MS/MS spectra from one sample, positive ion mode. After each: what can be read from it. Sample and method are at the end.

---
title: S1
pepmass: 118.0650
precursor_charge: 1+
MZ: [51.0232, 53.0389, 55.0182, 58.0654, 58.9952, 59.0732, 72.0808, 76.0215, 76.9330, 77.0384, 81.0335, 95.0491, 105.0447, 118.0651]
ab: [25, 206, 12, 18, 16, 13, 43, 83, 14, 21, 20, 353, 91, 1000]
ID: The ion is C8H8N+. Elutes at 9.9 min.

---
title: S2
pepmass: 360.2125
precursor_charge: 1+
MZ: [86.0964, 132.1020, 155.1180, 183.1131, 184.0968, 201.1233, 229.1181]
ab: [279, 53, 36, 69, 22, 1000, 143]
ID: [M+H]+ of C16H29N3O6; a weak lead is Asp-Ile-Ile, CCC(C)C(NC(=O)C(NC(=O)C(N)CC(=O)O)C(C)CC)C(=O)O or something close to it. Estimated probability 0.51. Elutes at 9.9 min.
Peaks:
  86.0964 C5H12N+
  132.1020 C6H14NO2+
  183.1131 C9H15N2O2+
  201.1233 C9H17N2O3+
  229.1181 C10H17N2O4+

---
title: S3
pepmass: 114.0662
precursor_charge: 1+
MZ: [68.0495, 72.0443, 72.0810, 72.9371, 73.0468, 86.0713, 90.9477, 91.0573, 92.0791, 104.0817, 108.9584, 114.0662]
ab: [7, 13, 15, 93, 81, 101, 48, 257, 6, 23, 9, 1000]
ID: Best ion formula, uncertain: C4H8N3O+. The call may need more than this one scan. Elutes at 10.0 min.

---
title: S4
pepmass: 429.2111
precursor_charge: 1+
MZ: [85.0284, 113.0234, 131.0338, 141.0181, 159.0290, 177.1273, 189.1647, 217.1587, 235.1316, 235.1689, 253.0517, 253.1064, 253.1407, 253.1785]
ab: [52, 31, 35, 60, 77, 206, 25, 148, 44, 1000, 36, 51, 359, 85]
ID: C21H33O9+; most likely C21H32O9 as [M+H]+. No structure assigned. Estimated probability 0.73. Elutes at 10.0 min.
Peaks:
  85.0284 C4H5O2+
  141.0181 C6H5O4+
  159.0290 C6H7O5+
  177.1273 C12H17O+
  217.1587 C15H21O+
  235.1689 C15H23O2+
  253.1064 C13H17O5+

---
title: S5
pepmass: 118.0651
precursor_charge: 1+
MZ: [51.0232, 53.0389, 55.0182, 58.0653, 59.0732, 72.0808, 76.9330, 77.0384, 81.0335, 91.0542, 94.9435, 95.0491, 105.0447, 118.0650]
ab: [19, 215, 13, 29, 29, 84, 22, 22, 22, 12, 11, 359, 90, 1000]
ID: The ion is C8H8N+. Elutes at 10.0 min.

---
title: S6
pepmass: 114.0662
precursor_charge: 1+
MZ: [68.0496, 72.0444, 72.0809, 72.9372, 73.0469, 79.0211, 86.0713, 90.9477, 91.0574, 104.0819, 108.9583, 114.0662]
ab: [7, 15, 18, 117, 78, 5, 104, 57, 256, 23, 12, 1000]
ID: Best ion formula, uncertain: C4H8N3O+. The call may need more than this one scan. Elutes at 10.1 min.

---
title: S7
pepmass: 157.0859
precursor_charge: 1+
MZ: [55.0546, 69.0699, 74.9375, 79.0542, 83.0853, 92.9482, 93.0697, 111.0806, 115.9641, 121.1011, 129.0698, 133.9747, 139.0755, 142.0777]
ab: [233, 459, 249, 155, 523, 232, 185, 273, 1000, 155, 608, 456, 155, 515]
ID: C8H13O3+; most likely C8H12O3 as [M+H]+. No structure assigned. Elutes at 10.1 min.

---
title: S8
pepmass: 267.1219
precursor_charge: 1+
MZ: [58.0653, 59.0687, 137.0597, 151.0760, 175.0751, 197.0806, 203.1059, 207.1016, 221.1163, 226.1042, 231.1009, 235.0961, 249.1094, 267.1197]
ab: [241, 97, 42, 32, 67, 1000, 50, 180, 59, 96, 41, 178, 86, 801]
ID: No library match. No confident formula. Mass differences fit CH4O to 235.0961, C2H4O2 to 207.1016. By mass alone: 58.0653 C3H8N+. Elutes at 10.2 min.

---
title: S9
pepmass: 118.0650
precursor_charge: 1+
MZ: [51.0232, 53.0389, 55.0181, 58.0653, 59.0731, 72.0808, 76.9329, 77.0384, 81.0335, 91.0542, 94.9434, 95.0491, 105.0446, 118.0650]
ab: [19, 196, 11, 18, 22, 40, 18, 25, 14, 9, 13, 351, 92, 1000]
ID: The ion is C8H8N+. Elutes at 10.2 min.

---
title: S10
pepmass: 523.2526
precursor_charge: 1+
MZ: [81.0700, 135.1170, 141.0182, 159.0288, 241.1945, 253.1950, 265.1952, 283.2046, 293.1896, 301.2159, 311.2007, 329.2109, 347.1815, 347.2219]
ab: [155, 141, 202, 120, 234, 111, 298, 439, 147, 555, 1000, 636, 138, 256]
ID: C27H39O10+; most likely C27H38O10 as [M+H]+. No structure assigned. Estimated probability 0.79. Elutes at 10.3 min.
Structure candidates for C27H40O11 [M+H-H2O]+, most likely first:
  Tetrahydroaldosterone-3-glucuronide, CC12CCC(OC3OC(C(=O)O)C(O)C(O)C3O)CC1CCC1C2C2CC3(C(O)O2)C(C(=O)CO)CCC13: 14%
  not listed: 86%
Peaks:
  81.0700 C6H9+
  135.1170 C10H15+
  141.0182 C6H5O4+
  159.0288 C6H7O5+
  241.1945 C18H25+
  253.1950 C19H25+
  265.1952 C20H25+
  283.2046 C20H27O+
  293.1896 C21H25O+
  301.2159 C20H29O2+
  311.2007 C21H27O2+
  329.2109 C21H29O3+
  347.2219 C21H31O4+

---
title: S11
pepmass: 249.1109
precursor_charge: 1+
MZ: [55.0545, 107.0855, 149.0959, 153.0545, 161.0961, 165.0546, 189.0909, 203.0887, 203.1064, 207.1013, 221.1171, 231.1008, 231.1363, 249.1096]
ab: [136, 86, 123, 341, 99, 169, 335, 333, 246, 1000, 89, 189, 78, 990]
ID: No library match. Candidate ion formulas, none certain: C9H18ClN4O2+ 0.16. Mass differences fit H2O to 231.1008, C2H2O to 207.1013, CH2O2 to 203.1064, C2H4O2 to 189.0909. By mass alone: 153.0545 C8H9O3+, 149.0959 C10H13O+, 107.0855 C8H11+, 55.0545 C4H7+. Elutes at 10.3 min.

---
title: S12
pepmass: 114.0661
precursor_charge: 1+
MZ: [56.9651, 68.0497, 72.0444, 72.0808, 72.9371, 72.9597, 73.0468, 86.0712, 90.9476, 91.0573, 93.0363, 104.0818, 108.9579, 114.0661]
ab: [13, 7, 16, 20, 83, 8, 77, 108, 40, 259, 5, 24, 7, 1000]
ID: Best ion formula, uncertain: C4H8N3O+. The call may need more than this one scan. Elutes at 10.3 min.

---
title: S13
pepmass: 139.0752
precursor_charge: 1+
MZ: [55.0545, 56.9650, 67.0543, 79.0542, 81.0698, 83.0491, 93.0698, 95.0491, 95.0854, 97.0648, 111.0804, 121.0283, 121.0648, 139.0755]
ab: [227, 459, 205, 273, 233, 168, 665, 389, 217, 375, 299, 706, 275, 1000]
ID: The ion is C8H11O2+. Estimated probability 1.00. Elutes at 10.3 min.
Peaks:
  55.0545 C4H7+ (loss of C4H4O2)
  67.0543 C5H7+ (loss of C3H4O2)
  79.0542 C6H7+ (loss of C2H4O2)
  81.0698 C6H9+ (loss of C2H2O2)
  83.0491 C5H7O+ (loss of C3H4O)
  93.0698 C7H9+ (loss of CH2O2)
  95.0491 C6H7O+ (loss of C2H4O)
  95.0854 C7H11+ (loss of CO2)
  97.0648 C6H9O+ (loss of C2H2O)
  111.0804 C7H11O+ (loss of CO)
  121.0648 C8H9O+ (loss of H2O)
  139.0755 precursor

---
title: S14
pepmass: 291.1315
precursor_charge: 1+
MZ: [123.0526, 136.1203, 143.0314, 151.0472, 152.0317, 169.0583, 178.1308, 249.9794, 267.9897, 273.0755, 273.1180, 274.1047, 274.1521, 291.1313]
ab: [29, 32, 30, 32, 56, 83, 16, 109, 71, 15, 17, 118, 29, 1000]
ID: C13H20N2NaO4+; most likely C13H20N2O4 as [M+Na]+. No structure assigned. A better scan would help confirm this. Estimated probability 0.88. Elutes at 10.3 min.
Peaks:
  123.0526 C4H8N2NaO+
  143.0314 C4H8NaO4+
  151.0472 C5H8N2NaO2+
  152.0317 C5H7NNaO3+
  169.0583 C5H10N2NaO3+
  274.1047 C13H17NNaO4+ (loss of NH3)
  291.1313 precursor

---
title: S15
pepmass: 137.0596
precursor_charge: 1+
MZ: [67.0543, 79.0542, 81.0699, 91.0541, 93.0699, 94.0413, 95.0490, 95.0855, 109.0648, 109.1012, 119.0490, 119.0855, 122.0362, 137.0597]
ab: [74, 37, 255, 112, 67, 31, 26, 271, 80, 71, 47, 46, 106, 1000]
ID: The ion is C8H9O2+. May be an in-source fragment. Estimated probability 1.00. Elutes at 10.3 min.
Peaks:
  67.0543 C5H7+ (loss of C3H2O2)
  79.0542 C6H7+ (loss of C2H2O2)
  81.0699 C6H9+ (loss of C2O2)
  91.0541 C7H7+ (loss of CH2O2)
  93.0699 C7H9+ (loss of CO2)
  94.0413 C6H6O+•
  95.0490 C6H7O+ (loss of C2H2O)
  109.0648 C7H9O+ (loss of CO)
  119.0490 C8H7O+ (loss of H2O)
  122.0362 C7H6O2+•
  137.0597 precursor

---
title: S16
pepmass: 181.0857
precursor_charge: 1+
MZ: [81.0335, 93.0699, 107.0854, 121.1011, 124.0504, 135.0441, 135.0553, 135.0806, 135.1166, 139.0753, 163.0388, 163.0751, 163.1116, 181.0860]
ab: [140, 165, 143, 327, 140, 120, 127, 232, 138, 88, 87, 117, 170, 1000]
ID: C10H13O3+; most likely C10H12O3 as [M+H]+. No structure assigned. Estimated probability 0.81. Elutes at 10.4 min.
Peaks:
  81.0335 C5H5O+
  93.0699 C7H9+ (loss of C3H4O3)
  107.0854 C8H11+ (loss of C2H2O3)
  135.0441 C8H7O2+ (loss of C2H6O)
  135.0806 C9H11O+ (loss of CH2O2)
  139.0753 C8H11O2+ (loss of C2H2O)
  163.0751 C10H11O2+ (loss of H2O)
  181.0860 precursor

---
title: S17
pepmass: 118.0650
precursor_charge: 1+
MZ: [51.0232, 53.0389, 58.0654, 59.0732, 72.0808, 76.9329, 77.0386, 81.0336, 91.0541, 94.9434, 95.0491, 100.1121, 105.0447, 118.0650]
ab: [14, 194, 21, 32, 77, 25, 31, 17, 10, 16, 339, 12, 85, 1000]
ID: The ion is C8H8N+. Elutes at 10.4 min.

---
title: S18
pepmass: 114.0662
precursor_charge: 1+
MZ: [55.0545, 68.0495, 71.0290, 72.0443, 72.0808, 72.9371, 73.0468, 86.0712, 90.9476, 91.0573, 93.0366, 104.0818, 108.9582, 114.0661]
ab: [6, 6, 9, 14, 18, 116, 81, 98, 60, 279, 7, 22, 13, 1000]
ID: Best ion formula, uncertain: C4H8N3O+. The call may need more than this one scan. Elutes at 10.4 min.

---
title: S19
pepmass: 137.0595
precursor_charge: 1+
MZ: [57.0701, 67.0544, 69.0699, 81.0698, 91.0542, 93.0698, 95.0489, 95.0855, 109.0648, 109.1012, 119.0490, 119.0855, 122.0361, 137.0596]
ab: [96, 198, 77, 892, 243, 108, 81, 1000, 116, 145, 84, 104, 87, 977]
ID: The ion is C8H9O2+. May be an in-source fragment. Estimated probability 1.00. Elutes at 10.4 min.
Peaks:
  67.0544 C5H7+ (loss of C3H2O2)
  81.0698 C6H9+ (loss of C2O2)
  91.0542 C7H7+ (loss of CH2O2)
  93.0698 C7H9+ (loss of CO2)
  95.0489 C6H7O+ (loss of C2H2O)
  109.0648 C7H9O+ (loss of CO)
  119.0490 C8H7O+ (loss of H2O)
  137.0596 precursor

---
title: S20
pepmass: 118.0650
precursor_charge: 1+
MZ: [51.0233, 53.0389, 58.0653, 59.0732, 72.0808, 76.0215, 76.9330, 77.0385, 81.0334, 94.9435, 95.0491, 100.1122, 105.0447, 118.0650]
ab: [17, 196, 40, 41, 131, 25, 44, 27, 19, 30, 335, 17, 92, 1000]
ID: The ion is C8H8N+. Elutes at 10.5 min.

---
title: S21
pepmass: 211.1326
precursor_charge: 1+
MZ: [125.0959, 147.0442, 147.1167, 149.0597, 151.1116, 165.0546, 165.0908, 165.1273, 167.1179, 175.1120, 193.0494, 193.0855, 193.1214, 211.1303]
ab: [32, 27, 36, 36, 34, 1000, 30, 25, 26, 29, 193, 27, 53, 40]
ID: The ion is C12H19O3+. Some main peaks are unassigned, so the spectrum may be mixed. Elutes at 10.5 min.

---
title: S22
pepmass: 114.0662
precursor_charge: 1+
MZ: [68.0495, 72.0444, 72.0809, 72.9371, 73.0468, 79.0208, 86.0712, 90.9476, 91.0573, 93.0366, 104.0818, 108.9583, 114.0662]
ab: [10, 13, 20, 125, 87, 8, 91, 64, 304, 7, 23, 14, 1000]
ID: Best ion formula, uncertain: C4H8N3O+. The call may need more than this one scan. Elutes at 10.5 min.

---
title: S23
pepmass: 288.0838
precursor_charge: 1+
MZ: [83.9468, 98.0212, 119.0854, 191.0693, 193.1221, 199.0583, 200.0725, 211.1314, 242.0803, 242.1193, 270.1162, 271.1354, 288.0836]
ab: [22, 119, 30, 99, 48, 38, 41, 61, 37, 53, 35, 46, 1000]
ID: The ion is C13H15NNaO5+. A better scan would help confirm this. Elutes at 10.6 min.

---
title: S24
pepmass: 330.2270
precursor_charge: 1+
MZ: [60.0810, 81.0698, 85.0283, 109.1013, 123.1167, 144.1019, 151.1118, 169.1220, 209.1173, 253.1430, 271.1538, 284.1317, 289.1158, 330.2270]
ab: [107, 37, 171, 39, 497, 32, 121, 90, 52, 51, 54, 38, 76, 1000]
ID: The ion is C17H32NO5+. Estimated probability 1.00. Elutes at 10.6 min.
Peaks:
  60.0810 C3H10N+
  81.0698 C6H9+
  85.0283 C4H5O2+
  109.1013 C8H13+
  123.1167 C9H15+
  144.1019 C7H14NO2+
  151.1118 C10H15O+
  169.1220 C10H17O2+
  253.1430 C14H21O4+ (loss of C3H11NO)
  271.1538 C14H23O5+ (loss of C3H9N)
  330.2270 precursor

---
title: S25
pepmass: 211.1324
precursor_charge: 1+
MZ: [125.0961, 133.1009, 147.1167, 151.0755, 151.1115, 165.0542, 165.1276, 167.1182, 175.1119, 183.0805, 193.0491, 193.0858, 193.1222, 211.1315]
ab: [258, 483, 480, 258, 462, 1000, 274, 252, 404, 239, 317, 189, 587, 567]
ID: The ion is C12H19O3+. Estimated probability 1.00. Elutes at 10.6 min.
Structure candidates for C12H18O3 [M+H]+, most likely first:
  Jasmonic acid, CCC=CCC1C(=O)CCC1CC(=O)O: 24%
  not listed: 76%
Peaks:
  125.0961 C8H13O+ (loss of C4H6O2)
  133.1009 C10H13+ (loss of C2H6O3)
  147.1167 C11H15+ (loss of CH2O2 + H2O)
  151.0755 C9H11O2+ (loss of C3H8O)
  151.1115 C10H15O+ (loss of C2H4O2)
  165.1276 C11H17O+ (loss of CH2O2)
  175.1119 C12H15O+ (loss of 2 H2O)
  193.1222 C12H17O2+ (loss of H2O)
  211.1315 precursor

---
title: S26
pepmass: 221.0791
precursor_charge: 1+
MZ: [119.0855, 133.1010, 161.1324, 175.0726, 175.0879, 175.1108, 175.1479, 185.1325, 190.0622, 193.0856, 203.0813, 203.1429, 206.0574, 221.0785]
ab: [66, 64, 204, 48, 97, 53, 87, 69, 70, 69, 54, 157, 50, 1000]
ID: C10H14NaO4+; most likely C10H14O4 as [M+Na]+. No structure assigned. Elutes at 10.7 min.

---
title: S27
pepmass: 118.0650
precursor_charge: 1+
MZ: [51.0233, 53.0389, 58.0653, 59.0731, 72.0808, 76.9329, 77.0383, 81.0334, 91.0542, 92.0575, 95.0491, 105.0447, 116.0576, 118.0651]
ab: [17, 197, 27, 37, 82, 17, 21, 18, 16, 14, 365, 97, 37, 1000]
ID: The ion is C8H8N+. Elutes at 10.8 min.

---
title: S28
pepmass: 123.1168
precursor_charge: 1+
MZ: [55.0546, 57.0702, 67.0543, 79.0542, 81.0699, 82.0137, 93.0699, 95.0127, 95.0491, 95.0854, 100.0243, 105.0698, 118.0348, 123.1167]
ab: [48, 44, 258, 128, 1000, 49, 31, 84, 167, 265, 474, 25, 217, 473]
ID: Best ion formula, uncertain: C9H15+. Estimated probability 0.83. Elutes at 10.9 min.
Peaks:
  55.0546 C4H7+ (loss of C5H8)
  57.0702 C4H9+ (loss of C5H6)
  67.0543 C5H7+ (loss of C4H8)
  79.0542 C6H7+ (loss of C3H8)
  81.0699 C6H9+ (loss of C3H6)
  95.0854 C7H11+ (loss of C2H4)
  123.1167 precursor

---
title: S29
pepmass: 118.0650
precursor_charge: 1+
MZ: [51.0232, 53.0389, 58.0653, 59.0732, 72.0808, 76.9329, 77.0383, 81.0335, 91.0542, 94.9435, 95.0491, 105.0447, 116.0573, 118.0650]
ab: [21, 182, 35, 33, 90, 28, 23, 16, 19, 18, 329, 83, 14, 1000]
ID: The ion is C8H8N+. Elutes at 11.0 min.

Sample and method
Sample origin: Homo sapiens
Method: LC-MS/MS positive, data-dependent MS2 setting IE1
Treatment: smokers
Material: urine
Title: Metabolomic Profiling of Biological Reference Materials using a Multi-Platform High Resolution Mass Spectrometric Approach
Tags: Metabolomics, Biofluid
